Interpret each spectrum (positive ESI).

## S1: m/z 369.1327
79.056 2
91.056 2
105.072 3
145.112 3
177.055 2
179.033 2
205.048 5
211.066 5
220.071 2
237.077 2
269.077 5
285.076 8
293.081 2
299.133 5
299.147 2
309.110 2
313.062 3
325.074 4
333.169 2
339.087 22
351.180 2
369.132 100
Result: Best ion formula, uncertain: C21H21O6+. Estimated probability 0.82. Retention 5.2 min.
Peak assignments: 79.056 = C6H7+; 177.055 = C10H9O3+; 179.033 = C9H7O4+; 205.048 = C11H9O4+; 237.077 = C12H13O5+; 285.076 = C16H13O5+; 293.081 = C18H13O4+; 309.110 = C19H17O4+; 325.074 = C18H13O6+; 339.087 = C19H15O6+; 369.132 = C21H21O6+ precursor

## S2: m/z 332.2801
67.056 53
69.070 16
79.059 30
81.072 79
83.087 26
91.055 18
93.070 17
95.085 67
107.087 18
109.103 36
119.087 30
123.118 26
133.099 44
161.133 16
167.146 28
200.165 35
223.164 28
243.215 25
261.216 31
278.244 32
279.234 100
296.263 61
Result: Best ion formula, uncertain: C18H38NO4+. A better scan would help confirm this. Retention 5.2 min.

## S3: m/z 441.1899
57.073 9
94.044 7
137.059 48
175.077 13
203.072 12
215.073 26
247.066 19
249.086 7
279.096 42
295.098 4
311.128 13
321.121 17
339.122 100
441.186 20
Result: Ion C25H29O7+, likely [M+H]+ of C25H28O7; structure open. A better scan would help confirm this. Estimated probability 0.76. Retention 4.9 min.
Structure candidates for C25H28O7 [M+H]+, most likely first: 0.27 COc1cc(C2Oc3c(OC)cc(C=CC=O)cc3C2COC(=O)CC(C)C)ccc1O; 0.73 not listed
Peak assignments: 137.059 = C8H9O2+; 175.077 = C11H11O2+; 203.072 = C12H11O3+; 295.098 = C18H15O4+; 311.128 = C19H19O4+; 339.122 = C20H19O5+; 441.186 = C25H29O7+ precursor

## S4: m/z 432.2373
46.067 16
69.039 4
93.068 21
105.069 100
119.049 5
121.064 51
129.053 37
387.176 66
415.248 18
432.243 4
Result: Ion C24H34NO6+, likely [M+NH4]+ of C24H30O6; structure open. A better scan would help confirm this. Estimated probability 0.88. Retention 5.2 min.
Peak assignments: 105.069 = C8H9+; 119.049 = C8H7O+; 121.064 = C8H9O+; 129.053 = C6H9O3+; 432.243 = C24H34NO6+ precursor

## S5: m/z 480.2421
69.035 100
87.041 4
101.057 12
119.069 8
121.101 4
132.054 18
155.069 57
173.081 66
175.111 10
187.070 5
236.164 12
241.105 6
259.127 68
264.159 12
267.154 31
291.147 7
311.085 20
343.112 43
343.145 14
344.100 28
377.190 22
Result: The ion is C21H38NO11+. Likely class: Carboxylic acids and derivatives. A better scan would help confirm this. Estimated probability 0.97. Retention 4.7 min.
Peak assignments: 69.035 = C4H5O+; 119.069 = C5H11O3+; 121.101 = C9H13+; 155.069 = C8H11O3+; 173.081 = C8H13O4+; 175.111 = C12H15O+; 236.164 = C14H22NO2+; 241.105 = C12H17O5+

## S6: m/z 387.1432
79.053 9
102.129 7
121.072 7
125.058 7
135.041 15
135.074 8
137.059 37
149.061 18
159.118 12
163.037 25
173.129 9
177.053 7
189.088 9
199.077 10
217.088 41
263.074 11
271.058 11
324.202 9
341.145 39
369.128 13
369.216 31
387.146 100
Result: Best ion formula, uncertain: C21H23O7+. Retention 4.7 min.

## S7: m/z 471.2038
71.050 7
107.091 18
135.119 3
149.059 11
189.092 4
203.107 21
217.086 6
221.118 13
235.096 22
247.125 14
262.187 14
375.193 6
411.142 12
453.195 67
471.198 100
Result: Best ion formula, uncertain: C26H31O8+. A better scan would help confirm this. Estimated probability 0.72. Retention 5.2 min.
Peak assignments: 71.050 = C4H7O+; 149.059 = C9H9O2+; 189.092 = C12H13O2+; 203.107 = C13H15O2+; 217.086 = C13H13O3+; 221.118 = C13H17O3+; 235.096 = C13H15O4+; 375.193 = C25H27O3+; 411.142 = C23H23O7+; 453.195 = C26H29O7+; 471.198 = C26H31O8+ precursor

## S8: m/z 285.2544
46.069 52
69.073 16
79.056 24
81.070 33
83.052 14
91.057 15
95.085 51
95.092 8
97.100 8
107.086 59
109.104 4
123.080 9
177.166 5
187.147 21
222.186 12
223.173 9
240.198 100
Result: Losses from the precursor: C2H7N to 240.198. By mass alone: 107.086 C8H11+, 97.100 C7H13+, 81.070 C6H9+. Retention 5.3 min.

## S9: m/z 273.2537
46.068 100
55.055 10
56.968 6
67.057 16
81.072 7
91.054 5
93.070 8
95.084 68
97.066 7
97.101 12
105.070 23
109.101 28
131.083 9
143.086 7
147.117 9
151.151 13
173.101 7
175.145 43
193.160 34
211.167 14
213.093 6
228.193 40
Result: By mass alone: 97.101 C7H13+, 55.055 C4H7+. Retention 5.1 min.

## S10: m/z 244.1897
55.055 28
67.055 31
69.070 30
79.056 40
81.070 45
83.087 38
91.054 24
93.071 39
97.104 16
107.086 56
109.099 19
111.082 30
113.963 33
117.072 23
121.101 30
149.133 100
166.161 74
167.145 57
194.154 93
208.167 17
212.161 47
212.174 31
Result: Best ion formula, uncertain: C13H26NO3+. Estimated probability 0.83. Retention 5.2 min.
Peak assignments: 55.055 = C4H7+; 67.055 = C5H7+; 69.070 = C5H9+; 81.070 = C6H9+; 83.087 = C6H11+; 91.054 = C7H7+; 93.071 = C7H9+; 107.086 = C8H11+; 111.082 = C7H11O+; 117.072 = C9H9+; 121.101 = C9H13+; 149.133 = C11H17+; 166.161 = C11H20N+; 167.145 = C11H19O+; 194.154 = C12H20NO+

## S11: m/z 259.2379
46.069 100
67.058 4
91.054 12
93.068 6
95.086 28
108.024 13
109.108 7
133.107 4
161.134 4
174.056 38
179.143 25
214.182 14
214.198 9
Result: Losses from the precursor: C2H7N to 214.182. By mass alone: 95.086 C7H11+. Retention 4.6 min.

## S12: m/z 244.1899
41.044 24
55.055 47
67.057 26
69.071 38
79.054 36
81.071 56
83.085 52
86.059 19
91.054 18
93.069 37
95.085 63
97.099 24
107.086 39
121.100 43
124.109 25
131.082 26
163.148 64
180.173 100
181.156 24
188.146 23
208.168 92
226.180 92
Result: Ion C13H26NO3+, likely [M+H]+ of C13H25NO3; structure open. Likely class: Fatty Acyls. Estimated probability 0.93. Retention 4.9 min.
Structure candidates for C13H25NO3 [M+H]+, most likely first: 0.21 13-amino-13-oxotridecanoic acid, NC(=O)CCCCCCCCCCCC(=O)O (in silico); 0.79 not listed
Peak assignments: 55.055 = C4H7+; 69.071 = C5H9+; 79.054 = C6H7+; 81.071 = C6H9+; 83.085 = C6H11+; 86.059 = C4H8NO+; 91.054 = C7H7+; 93.069 = C7H9+; 95.085 = C7H11+; 107.086 = C8H11+; 121.100 = C9H13+; 163.148 = C12H19+; 208.168 = C13H22NO+; 226.180 = C13H24NO2+

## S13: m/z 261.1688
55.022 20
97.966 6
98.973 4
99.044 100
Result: [M+H]+ of C13H24O5; best candidate, uncertain: 2-[2-(2-butoxyethoxy)ethoxy]ethyl prop-2-enoate, C=CC(=O)OCCOCCOCCOCCCC. Likely class: Carboxylic acids and derivatives. Estimated probability 0.65. Retention 4.9 min.
Structure candidates for C13H24O5 [M+H]+, most likely first: 0.65 2-[2-(2-butoxyethoxy)ethoxy]ethyl prop-2-enoate, C=CC(=O)OCCOCCOCCOCCCC; 0.35 not listed
Peak assignments: 99.044 = C5H7O2+

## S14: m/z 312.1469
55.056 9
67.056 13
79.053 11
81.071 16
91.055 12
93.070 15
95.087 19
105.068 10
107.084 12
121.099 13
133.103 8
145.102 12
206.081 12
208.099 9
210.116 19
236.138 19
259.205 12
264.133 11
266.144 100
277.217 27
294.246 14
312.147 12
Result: By mass alone: 145.102 C11H13+, 95.087 C7H11+, 91.055 C7H7+, 81.071 C6H9+, 67.056 C5H7+. Ranked ion formulas (unconfirmed): C15H23ClN3O2+, score 0.27. Retention 5.2 min.

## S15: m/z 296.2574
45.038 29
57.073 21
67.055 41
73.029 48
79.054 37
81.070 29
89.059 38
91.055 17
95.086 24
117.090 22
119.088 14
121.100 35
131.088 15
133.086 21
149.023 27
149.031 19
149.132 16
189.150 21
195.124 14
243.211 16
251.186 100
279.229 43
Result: The ion is C18H34NO2+. Estimated probability 0.94. Retention 4.9 min.
Peak assignments: 67.055 = C5H7+; 73.029 = C3H5O2+; 79.054 = C6H7+; 81.070 = C6H9+; 91.055 = C7H7+; 95.086 = C7H11+; 117.090 = C6H13O2+; 121.100 = C9H13+; 149.132 = C11H17+; 243.211 = C18H27+; 279.229 = C18H31O2+

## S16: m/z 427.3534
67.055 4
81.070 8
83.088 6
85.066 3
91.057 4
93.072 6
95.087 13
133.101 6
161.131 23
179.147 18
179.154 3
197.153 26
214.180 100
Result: Best ion formula, uncertain: C24H47N2O4+. Estimated probability 0.65. Retention 4.6 min.
Peak assignments: 67.055 = C5H7+; 81.070 = C6H9+; 95.087 = C7H11+; 133.101 = C10H13+; 161.131 = C12H17+; 197.153 = C12H21O2+; 214.180 = C12H24NO2+

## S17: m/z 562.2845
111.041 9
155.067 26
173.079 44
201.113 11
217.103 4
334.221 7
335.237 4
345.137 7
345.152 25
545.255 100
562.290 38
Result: Best ion formula, uncertain: C26H44NO12+. Estimated probability 0.69. Retention 5.2 min.
Peak assignments: 173.079 = C8H13O4+; 201.113 = C10H17O4+; 334.221 = C16H32NO6+; 345.137 = C12H25O11+; 345.152 = C16H25O8+; 545.255 = C26H41O12+; 562.290 = C26H44NO12+ precursor

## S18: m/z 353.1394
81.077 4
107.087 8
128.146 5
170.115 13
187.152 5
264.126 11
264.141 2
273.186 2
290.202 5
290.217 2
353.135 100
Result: Best ion formula, uncertain: C19H22NaO5+. Another ion of the same compound would help confirm this. Retention 4.8 min.

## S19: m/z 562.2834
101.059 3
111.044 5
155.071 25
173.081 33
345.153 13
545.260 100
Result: Best ion formula, uncertain: C26H44NO12+. Estimated probability 0.69. Retention 5.2 min.
Peak assignments: 111.044 = C6H7O2+; 155.071 = C8H11O3+; 173.081 = C8H13O4+; 345.153 = C16H25O8+; 545.260 = C26H41O12+

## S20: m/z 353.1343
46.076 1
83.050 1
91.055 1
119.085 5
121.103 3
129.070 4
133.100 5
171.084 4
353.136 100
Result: Best ion formula, uncertain: C19H22NaO5+. Another ion of the same compound would help confirm this. Estimated probability 0.78. Retention 4.8 min.
Peak assignments: 83.050 = C5H7O+; 91.055 = C7H7+; 121.103 = C9H13+; 129.070 = C10H9+; 353.136 = C19H22NaO5+ precursor

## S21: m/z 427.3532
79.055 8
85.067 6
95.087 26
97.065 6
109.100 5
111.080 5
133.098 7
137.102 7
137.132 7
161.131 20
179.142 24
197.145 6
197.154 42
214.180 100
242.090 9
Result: Best ion formula, uncertain: C24H47N2O4+. Estimated probability 0.65. Retention 4.6 min.
Peak assignments: 79.055 = C6H7+; 95.087 = C7H11+; 97.065 = C6H9O+; 109.100 = C8H13+; 111.080 = C7H11O+; 133.098 = C5H13N2O2+; 137.132 = C10H17+; 161.131 = C12H17+; 179.142 = C12H19O+; 197.154 = C12H21O2+; 214.180 = C12H24NO2+

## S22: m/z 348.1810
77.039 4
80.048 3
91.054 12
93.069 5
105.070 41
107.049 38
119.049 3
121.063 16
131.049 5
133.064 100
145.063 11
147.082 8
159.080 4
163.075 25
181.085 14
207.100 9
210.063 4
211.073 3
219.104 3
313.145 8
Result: Ion C19H26NO5+, likely [M+NH4]+ of C19H22O5; structure open. Estimated probability 0.74. Retention 4.8 min.
Structure candidates for C19H22O5 [M+NH4]+, most likely first: 0.09 OCC(O)COc1ccc(Cc2ccc(OCC3CO3)cc2)cc1; 0.06 OCC(O)COc1ccccc1Cc1ccccc1OCC1CO1; 0.05 OCC(O)COc1ccccc1Cc1ccc(OCC2CO2)cc1; 0.80 not listed
Peak assignments: 91.054 = C7H7+; 93.069 = C7H9+; 105.070 = C8H9+; 107.049 = C7H7O+; 121.063 = C8H9O+; 131.049 = C9H7O+; 133.064 = C9H9O+; 145.063 = C10H9O+; 159.080 = C11H11O+; 163.075 = C10H11O2+; 181.085 = C10H13O3+; 207.100 = C12H15O3+; 313.145 = C19H21O4+

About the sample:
Source given for the study: unidentified soil organisms
Acquired on: TripleTOF 5600
Sample: material: soil; method: positive mode, TripleTOF 5600
Title: Nitrogen deposition soil samples
Keywords: untargeted soil metabolomics
Repository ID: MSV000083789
